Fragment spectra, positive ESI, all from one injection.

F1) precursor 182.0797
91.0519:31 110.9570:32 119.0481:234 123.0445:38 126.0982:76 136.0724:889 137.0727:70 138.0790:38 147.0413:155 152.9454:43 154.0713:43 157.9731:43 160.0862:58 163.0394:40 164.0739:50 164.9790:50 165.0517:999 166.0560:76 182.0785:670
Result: The ion is C9H12NO3+. A better scan would help confirm this. RT 0.4 min.

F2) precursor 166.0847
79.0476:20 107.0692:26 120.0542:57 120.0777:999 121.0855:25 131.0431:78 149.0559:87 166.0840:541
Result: Neutral losses: CH2O2 to 120.0777. Ranked ion formulas (unconfirmed): C7H13NNaO2+ (74% of fragment height). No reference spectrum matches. RT 0.7 min.

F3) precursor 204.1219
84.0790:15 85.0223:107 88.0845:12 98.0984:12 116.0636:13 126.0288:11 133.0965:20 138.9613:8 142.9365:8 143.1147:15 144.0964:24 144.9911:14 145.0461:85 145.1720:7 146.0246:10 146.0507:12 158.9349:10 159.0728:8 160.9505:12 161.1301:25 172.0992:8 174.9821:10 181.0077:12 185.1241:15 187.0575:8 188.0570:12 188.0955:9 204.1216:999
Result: The ion is C9H18NO4+. A better scan would help confirm this. RT 0.3 min.

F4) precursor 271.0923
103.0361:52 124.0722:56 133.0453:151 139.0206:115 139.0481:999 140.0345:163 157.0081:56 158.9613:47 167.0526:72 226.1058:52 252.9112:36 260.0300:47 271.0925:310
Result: Tentative composition C11H15N2O6+. RT 0.5 min.
Assigned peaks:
- 139.0481: C6H7N2O2+ loss of C5H8O4
- 140.0345: C6H6NO3+ loss of C5H9NO3
- 167.0526: C5H11O6+ loss of C6H4N2
- 271.0925: C11H15N2O6+ precursor
Candidates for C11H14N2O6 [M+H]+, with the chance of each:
- 0.12 1 Beta-ribofuranosylpyridin-4-one 3-carboxamide, NC(=O)c1cn(C2OC(CO)C(O)C2O)ccc1=O
- 0.88 something else

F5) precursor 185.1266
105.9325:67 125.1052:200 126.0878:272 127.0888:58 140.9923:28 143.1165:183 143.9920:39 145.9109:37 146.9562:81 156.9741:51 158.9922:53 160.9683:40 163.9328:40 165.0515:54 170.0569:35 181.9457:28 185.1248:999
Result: Neutral losses: C2H2O to 143.1165, C2H4O2 to 125.1052. No formula scored well. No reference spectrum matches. RT 1.3 min.

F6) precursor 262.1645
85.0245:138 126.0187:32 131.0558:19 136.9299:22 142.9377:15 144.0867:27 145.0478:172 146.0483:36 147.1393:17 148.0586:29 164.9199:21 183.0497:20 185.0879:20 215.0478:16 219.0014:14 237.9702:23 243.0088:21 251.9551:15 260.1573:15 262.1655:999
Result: The ion is C12H24NO5+. A better scan would help confirm this. RT 0.5 min.

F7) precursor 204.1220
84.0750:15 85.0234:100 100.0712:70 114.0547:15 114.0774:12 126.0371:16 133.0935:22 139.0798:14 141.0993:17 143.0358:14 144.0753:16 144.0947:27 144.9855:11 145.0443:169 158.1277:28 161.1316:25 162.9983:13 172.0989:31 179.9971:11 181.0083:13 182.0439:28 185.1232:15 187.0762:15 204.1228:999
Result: The ion is C9H18NO4+. A better scan would help confirm this. RT 0.3 min.

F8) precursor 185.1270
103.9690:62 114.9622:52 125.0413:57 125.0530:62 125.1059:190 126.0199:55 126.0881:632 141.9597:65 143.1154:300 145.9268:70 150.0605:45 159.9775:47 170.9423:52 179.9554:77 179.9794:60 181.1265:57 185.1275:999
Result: The ion is C9H17N2O2+. A better scan would help confirm this. RT 1.3 min.

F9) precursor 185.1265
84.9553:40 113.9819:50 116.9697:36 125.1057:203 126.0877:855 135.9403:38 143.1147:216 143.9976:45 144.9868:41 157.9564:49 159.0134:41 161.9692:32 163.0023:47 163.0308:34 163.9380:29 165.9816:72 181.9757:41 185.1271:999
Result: The ion is C9H17N2O2+. A better scan would help confirm this. RT 1.2 min.

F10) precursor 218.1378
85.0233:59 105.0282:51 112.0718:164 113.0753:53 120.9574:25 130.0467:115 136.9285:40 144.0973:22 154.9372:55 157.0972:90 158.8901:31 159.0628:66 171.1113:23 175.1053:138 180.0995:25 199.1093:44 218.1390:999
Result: Tentative composition C10H20NO4+. RT 0.5 min.

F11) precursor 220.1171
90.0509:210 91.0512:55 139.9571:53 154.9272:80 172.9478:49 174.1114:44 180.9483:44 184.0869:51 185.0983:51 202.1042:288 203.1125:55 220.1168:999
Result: Likely formula C9H17NO5 ([M+H]+, ion C9H18NO5+). RT 0.9 min.

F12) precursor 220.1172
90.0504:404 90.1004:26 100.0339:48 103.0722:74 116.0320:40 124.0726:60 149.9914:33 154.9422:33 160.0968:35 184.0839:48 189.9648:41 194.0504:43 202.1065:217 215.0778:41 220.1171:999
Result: Likely formula C9H17NO5 ([M+H]+, ion C9H18NO5+). RT 0.9 min.

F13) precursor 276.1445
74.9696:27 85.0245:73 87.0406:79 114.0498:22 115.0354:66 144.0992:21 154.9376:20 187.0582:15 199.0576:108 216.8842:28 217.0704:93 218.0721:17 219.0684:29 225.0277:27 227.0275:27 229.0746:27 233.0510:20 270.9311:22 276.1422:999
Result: Tentative composition C12H22NO6+. RT 0.5 min.

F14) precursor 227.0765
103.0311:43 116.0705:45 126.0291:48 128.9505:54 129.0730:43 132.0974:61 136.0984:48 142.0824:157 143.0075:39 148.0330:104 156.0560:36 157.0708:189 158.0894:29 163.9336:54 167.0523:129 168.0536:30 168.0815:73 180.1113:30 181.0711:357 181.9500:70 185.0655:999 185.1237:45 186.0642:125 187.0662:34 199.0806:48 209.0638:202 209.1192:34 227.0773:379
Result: Likely 5-Acetylamino-6-formylamino-3-methyluracil, CC(=O)Nc1c(NC=O)[nH]c(=O)n(C)c1=O (C8H10N4O4, [M+H]+). Likely class: Organonitrogen compounds. A better scan would help confirm this. RT 0.4 min.
Assigned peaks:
- 116.0705: C5H10NO2+ loss of C3HN3O2
- 126.0291: C4H4N3O2+ loss of C4H7NO2
- 148.0330: C3H6N3O4+ loss of C5H5N
- 157.0708: C5H9N4O2+ loss of C3H2O2
- 181.0711: C7H9N4O2+ loss of CH2O2
- 185.0655: C6H9N4O3+ loss of C2H2O
- 199.0806: C7H11N4O3+ loss of CO
- 209.0638: C8H9N4O3+ loss of H2O
- 227.0773: C8H11N4O4+ precursor
Candidates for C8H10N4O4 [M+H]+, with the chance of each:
- 0.75 5-Acetylamino-6-formylamino-3-methyluracil, CC(=O)Nc1c(NC=O)[nH]c(=O)n(C)c1=O
- 0.25 something else

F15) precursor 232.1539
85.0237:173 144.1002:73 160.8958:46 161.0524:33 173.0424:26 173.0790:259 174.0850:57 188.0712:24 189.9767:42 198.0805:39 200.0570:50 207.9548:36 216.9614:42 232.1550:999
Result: The ion is C11H22NO4+. RT 0.9 min.

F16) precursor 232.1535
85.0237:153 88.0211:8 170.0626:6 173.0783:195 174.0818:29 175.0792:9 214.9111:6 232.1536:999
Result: The ion is C11H22NO4+. Likely class: Fatty Acyls. A better scan would help confirm this. RT 1.0 min.
Assigned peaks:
- 173.0783: C8H13O4+ loss of C3H9N
- 232.1536: C11H22NO4+ precursor

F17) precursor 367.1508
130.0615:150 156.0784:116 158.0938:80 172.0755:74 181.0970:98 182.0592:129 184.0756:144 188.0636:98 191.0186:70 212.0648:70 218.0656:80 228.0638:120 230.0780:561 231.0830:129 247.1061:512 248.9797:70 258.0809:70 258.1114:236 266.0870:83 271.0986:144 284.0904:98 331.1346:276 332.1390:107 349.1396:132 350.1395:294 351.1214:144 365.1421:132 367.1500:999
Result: [M+H]+ of C17H22N2O7; best candidate, uncertain: Tryptophan 2-C-mannoside, NC(Cc1c(C2OC(CO)C(O)C(O)C2O)[nH]c2ccccc12)C(=O)O. RT 0.6 min.
Assigned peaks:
- 156.0784: C11H10N+
- 172.0755: C11H10NO+ loss of C6H13NO6
- 181.0970: C9H13N2O2+ loss of C8H10O5
- 182.0592: C12H8NO+ loss of C5H15NO6
- 184.0756: C12H10NO+ loss of C5H13NO6
- 191.0186: C6H7O7+ loss of C11H16N2
- 218.0656: C8H12NO6+ loss of C9H11NO
- 247.1061: C13H15N2O3+ loss of C4H8O4
- 258.1114: C15H16NO3+ loss of C2H7NO4
- 284.0904: C16H14NO4+ loss of CH9NO3
- 349.1396: C17H21N2O6+ loss of H2O
- 367.1500: C17H23N2O7+ precursor
Candidates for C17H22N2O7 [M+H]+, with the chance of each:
- 0.66 Tryptophan 2-C-mannoside, NC(Cc1c(C2OC(CO)C(O)C(O)C2O)[nH]c2ccccc12)C(=O)O
- 0.34 something else

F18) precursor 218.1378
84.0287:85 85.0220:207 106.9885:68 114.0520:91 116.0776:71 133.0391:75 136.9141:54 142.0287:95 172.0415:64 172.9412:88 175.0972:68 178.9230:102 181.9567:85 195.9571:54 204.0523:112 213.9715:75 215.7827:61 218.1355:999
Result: Tentative composition C10H20NO4+. A better scan would help confirm this. RT 0.5 min.

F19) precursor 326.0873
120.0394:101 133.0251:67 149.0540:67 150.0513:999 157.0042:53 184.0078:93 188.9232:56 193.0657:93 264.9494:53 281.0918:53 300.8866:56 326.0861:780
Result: The ion is C14H16NO8+. Likely class: Organooxygen compounds. A better scan would help confirm this. RT 0.5 min.
Assigned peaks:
- 184.0078: C3H6NO8+ loss of C11H10
- 326.0861: C14H16NO8+ precursor

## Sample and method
Sample origin: Homo sapiens
Mass spectrometer: maXis
Material: urine
Clinical group: healthy
Dataset: DrugMetabolism
